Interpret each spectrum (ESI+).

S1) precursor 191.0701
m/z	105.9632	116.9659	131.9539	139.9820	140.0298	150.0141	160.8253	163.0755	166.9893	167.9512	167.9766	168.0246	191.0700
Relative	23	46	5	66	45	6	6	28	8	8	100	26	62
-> Ion formula C11H11O3+; adduct and structure open. A better scan would help confirm this. Much of the strong signal is not assigned to this ion. Eluted at 3.5 min.

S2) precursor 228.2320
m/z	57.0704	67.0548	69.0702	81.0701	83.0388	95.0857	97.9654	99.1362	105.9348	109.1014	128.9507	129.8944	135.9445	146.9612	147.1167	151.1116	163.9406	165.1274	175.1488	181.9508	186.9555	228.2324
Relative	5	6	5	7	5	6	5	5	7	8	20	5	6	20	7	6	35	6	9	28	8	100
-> Likely inorganic or metal-containing ion. Eluted at 3.7 min.

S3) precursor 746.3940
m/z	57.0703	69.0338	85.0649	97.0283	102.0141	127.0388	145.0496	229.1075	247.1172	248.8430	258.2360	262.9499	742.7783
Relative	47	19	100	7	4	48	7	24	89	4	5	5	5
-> [M+NH4]+ of C36H56O15; a weak lead is C=C1C2CCC3C4(C)CC(OC5OC(CO)C(OC6OC(CO)C(O)C(O)C6O)C(O)C5OC(=O)CC(C)C)CC(C(=O)O)C4CCC3(C2)C1O or something close to it. Likely class: Prenol lipids. Eluted at 3.8 min.
Peaks:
- 57.0703 C4H9+
- 69.0338 C4H5O+
- 85.0649 C5H9O+
- 97.0283 C5H5O2+
- 127.0388 C6H7O3+
- 145.0496 C6H9O4+
- 229.1075 C11H17O5+
- 247.1172 C11H19O6+
Candidates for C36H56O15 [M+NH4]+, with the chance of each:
- C=C1C2CCC3C4(C)CC(OC5OC(CO)C(O)C(OC6OC(CO)C(O)C(O)C6O)C5OC(=O)CC(C)C)CC(C(=O)O)C4CCC3(C2)C1O: 0.17
- C=C1C2CCC3C4(C)CC(OC5OC(CO)C(OC6OC(CO)C(O)C(O)C6O)C(O)C5OC(=O)CC(C)C)CC(C(=O)O)C4CCC3(C2)C1O: 0.10
- something else: 0.73

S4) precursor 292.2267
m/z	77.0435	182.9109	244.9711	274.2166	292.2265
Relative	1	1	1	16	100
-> C18H30NO2+; most likely C18H29NO2 as [M+H]+. No structure assigned. Eluted at 3.9 min.
Peaks:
- 274.2166 C18H28NO+ loss of H2O
- 292.2265 C18H30NO2+ precursor
Candidates, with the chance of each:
- CC12CCC3C(CCC4C(=O)NCCC43C)C1CCC2O as [M+H]+: 0.13
- CC12CCC3C(CCC4NC(=O)CCC43C)C1CCC2O as [M+H]+: 0.05
- CC12CCC3C(CCC45CC34CCC5=O)C1CCC2O as [M+NH4]+: 0.04
- something else: 0.78

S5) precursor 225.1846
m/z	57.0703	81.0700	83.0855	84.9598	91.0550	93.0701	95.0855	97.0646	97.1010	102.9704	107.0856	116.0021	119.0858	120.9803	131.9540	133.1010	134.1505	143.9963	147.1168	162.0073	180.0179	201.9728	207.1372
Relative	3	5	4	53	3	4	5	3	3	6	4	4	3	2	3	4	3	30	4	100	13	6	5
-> Tentative composition C14H25O2+. The call may need more than this one scan. Much of the strong signal is not assigned to this ion. Eluted at 4.1 min.

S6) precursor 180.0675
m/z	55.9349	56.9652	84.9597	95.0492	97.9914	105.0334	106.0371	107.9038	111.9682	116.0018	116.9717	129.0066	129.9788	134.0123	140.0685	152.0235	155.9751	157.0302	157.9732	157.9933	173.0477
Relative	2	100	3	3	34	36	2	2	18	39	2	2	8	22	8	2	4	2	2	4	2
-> Likely calcium adduct ion: CaC6H15NONa+. Eluted at 4.3 min.

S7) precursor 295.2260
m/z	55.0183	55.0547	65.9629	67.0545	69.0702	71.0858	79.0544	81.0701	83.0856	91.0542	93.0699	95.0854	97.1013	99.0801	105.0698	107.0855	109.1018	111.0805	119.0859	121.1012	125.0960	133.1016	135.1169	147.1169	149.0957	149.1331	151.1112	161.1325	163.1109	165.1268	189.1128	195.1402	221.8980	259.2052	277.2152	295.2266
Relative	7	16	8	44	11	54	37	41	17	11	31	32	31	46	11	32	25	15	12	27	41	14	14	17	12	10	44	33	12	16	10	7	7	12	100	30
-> C18H31O3+; most likely C18H30O3 as [M+H]+. No structure assigned. Likely class: Fatty Acyls. Eluted at 4.4 min.
Peaks:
- 55.0183 C3H3O+
- 55.0547 C4H7+
- 67.0545 C5H7+
- 69.0702 C5H9+
- 71.0858 C5H11+
- 79.0544 C6H7+
- 81.0701 C6H9+
- 83.0856 C6H11+
- 91.0542 C7H7+
- 93.0699 C7H9+
- 95.0854 C7H11+
- 97.1013 C7H13+
- 99.0801 C6H11O+
- 105.0698 C8H9+
- 107.0855 C8H11+
- 109.1018 C8H13+
- 111.0805 C7H11O+
- 119.0859 C9H11+
- 121.1012 C9H13+
- 125.0960 C8H13O+
- 133.1016 C10H13+
- 135.1169 C10H15+
- 147.1169 C11H15+
- 149.0957 C10H13O+
- 149.1331 C11H17+
- 151.1112 C10H15O+
- 161.1325 C12H17+
- 163.1109 C11H15O+
- 165.1268 C11H17O+
- 259.2052 C18H27O+ loss of 2 H2O
- 277.2152 C18H29O2+ loss of H2O
- 295.2266 C18H31O3+ precursor

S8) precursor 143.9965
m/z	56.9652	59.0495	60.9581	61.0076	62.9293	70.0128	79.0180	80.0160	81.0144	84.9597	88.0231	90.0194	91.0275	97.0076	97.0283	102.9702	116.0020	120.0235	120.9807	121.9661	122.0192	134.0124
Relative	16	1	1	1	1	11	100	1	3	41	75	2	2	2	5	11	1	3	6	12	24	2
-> Fragments with one fitting formula: 97.0283 C5H5O2+, 79.0180 C5H3O+. Eluted at 4.7 min.

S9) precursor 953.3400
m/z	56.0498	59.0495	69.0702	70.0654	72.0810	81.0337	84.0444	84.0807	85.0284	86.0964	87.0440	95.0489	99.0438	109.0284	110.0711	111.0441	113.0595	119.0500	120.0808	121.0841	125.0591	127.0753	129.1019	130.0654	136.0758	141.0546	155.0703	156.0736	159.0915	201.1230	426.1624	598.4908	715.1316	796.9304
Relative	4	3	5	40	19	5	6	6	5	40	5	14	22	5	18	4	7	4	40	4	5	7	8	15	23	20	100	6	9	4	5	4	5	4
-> Fragments with one fitting formula: 159.0915 C10H11N2+, 155.0703 C8H11O3+, 141.0546 C7H9O3+, 136.0758 C8H10NO+, 130.0654 C9H8N+, 129.1019 C6H13N2O+, 127.0753 C7H11O2+, 120.0808 C8H10N+, 113.0595 C6H9O2+, 110.0711 C5H8N3+, 109.0284 C6H5O2+, 99.0438 C5H7O2+, 95.0489 C6H7O+, 87.0440 C4H7O2+, 86.0964 C5H12N+, 85.0284 C4H5O2+, 84.0807 C5H10N+, 84.0444 C4H6NO+, 72.0810 C4H10N+, 70.0654 C4H8N+, 69.0702 C5H9+. Eluted at 5.2 min.

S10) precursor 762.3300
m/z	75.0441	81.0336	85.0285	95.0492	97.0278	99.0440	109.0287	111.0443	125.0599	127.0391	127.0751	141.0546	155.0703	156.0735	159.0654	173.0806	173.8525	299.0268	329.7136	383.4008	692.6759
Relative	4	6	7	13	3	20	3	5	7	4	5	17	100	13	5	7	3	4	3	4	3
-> Fragments with one fitting formula: 155.0703 C8H11O3+, 141.0546 C7H9O3+, 127.0751 C7H11O2+, 125.0599 C7H9O2+, 99.0440 C5H7O2+, 95.0492 C6H7O+, 85.0285 C4H5O2+, 81.0336 C5H5O+. Eluted at 5.4 min.

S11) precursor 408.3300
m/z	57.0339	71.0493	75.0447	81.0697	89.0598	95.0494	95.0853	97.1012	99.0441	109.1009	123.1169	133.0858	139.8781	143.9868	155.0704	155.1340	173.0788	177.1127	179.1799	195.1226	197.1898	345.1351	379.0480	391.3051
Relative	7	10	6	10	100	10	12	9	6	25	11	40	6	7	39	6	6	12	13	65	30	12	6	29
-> Fragments with one fitting formula: 155.0704 C8H11O3+, 133.0858 C6H13O3+, 123.1169 C9H15+, 109.1009 C8H13+, 99.0441 C5H7O2+, 97.1012 C7H13+, 95.0853 C7H11+, 95.0494 C6H7O+, 89.0598 C4H9O2+, 81.0697 C6H9+, 71.0493 C4H7O+, 57.0339 C3H5O+. Eluted at 5.5 min.

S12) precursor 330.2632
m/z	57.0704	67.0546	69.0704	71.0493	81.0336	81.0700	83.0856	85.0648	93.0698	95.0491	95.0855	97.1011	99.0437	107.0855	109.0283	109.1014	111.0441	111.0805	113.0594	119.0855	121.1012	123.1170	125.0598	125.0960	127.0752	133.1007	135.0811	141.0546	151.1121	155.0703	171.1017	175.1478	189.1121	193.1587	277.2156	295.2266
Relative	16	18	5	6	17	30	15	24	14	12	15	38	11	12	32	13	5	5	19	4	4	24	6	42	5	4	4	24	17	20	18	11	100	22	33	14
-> Tentative composition C18H36NO4+. Eluted at 5.6 min.
Peaks:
- 57.0704 C4H9+
- 67.0546 C5H7+
- 69.0704 C5H9+
- 71.0493 C4H7O+
- 81.0336 C5H5O+
- 81.0700 C6H9+
- 83.0856 C6H11+
- 85.0648 C5H9O+
- 93.0698 C7H9+
- 95.0491 C6H7O+
- 95.0855 C7H11+
- 97.1011 C7H13+
- 99.0437 C5H7O2+
- 107.0855 C8H11+
- 109.0283 C6H5O2+
- 109.1014 C8H13+
- 111.0441 C6H7O2+
- 111.0805 C7H11O+
- 113.0594 C6H9O2+
- 119.0855 C9H11+
- 121.1012 C9H13+
- 123.1170 C9H15+
- 125.0598 C7H9O2+
- 125.0960 C8H13O+
- 127.0752 C7H11O2+
- 135.0811 C9H11O+
- 141.0546 C7H9O3+
- 151.1121 C10H15O+
- 155.0703 C8H11O3+
- 171.1017 C9H15O3+
- 175.1478 C13H19+
- 189.1121 C9H17O4+
- 277.2156 C18H29O2+ loss of 2 H2O + NH3
- 295.2266 C18H31O3+ loss of H2O + NH3

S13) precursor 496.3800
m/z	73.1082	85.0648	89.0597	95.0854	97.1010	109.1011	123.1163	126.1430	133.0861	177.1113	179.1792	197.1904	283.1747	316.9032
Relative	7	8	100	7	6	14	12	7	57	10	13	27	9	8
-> Fragments with one fitting formula: 133.0861 C6H13O3+, 123.1163 C9H15+, 109.1011 C8H13+, 97.1010 C7H13+, 95.0854 C7H11+, 89.0597 C4H9O2+, 85.0648 C5H9O+. Eluted at 5.6 min.

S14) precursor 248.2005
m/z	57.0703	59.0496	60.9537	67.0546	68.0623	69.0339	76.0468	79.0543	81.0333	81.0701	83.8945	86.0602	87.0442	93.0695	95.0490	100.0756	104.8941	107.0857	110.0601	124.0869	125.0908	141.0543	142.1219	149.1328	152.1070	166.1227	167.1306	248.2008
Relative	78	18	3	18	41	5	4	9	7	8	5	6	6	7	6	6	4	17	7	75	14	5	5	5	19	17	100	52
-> Likely the lipid FA 12:4 amide of isobutylamine (C16H25NO, [M+H]+). Eluted at 6.0 min.
Peaks:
- 57.0703 C4H9+
- 59.0496 C3H7O+
- 67.0546 C5H7+
- 69.0339 C4H5O+
- 79.0543 C6H7+
- 81.0333 C5H5O+
- 81.0701 C6H9+
- 86.0602 C4H8NO+
- 93.0695 C7H9+
- 95.0490 C6H7O+
- 100.0756 C5H10NO+
- 107.0857 C8H11+
- 110.0601 C6H8NO+
- 142.1219 C8H16NO+
- 149.1328 C11H17+ loss of C5H9NO
- 152.1070 C9H14NO+ loss of C7H12
- 166.1227 C10H16NO+ loss of C6H10
- 248.2008 C16H26NO+ precursor

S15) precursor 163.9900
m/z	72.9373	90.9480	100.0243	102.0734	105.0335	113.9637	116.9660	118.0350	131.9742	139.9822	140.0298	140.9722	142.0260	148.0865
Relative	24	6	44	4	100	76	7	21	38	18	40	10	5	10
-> Likely inorganic or metal-containing ion. A better scan would help confirm this. Eluted at 6.3 min.

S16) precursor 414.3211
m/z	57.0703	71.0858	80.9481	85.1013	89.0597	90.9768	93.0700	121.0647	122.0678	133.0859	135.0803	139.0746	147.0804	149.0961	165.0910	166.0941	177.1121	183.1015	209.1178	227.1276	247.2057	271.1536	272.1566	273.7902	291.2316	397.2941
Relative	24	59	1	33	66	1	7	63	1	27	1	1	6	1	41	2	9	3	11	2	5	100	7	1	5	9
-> C23H44NO5+; most likely C23H40O5 as [M+NH4]+. No structure assigned. Eluted at 6.7 min.
Peaks:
- 57.0703 C4H9+
- 71.0858 C5H11+
- 85.1013 C6H13+
- 93.0700 C7H9+
- 121.0647 C8H9O+
- 147.0804 C10H11O+
- 165.0910 C10H13O2+
- 209.1178 C12H17O3+
- 271.1536 C14H23O5+
- 397.2941 C23H41O5+ loss of NH3
Candidates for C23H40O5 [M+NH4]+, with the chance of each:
- CCCCCCC(C)(C)c1ccc(OCCOCCOCCOCCO)cc1: 0.30
- something else: 0.70

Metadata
Organism: Homo sapiens
Acquired on: Q Exactive
Preparation in this study: Saliva dried, resuspended in 80% methanol-20% water, diluted 5x, injected in 50% MeOH; C18 reverse-phase UHPLC, Thermo Q Exactive, positive ESI, data-dependent MS/MS.
This injection: material: saliva; extract: 80% methanol; time: 12:00 h
Project: SEED - Saliva Dataset
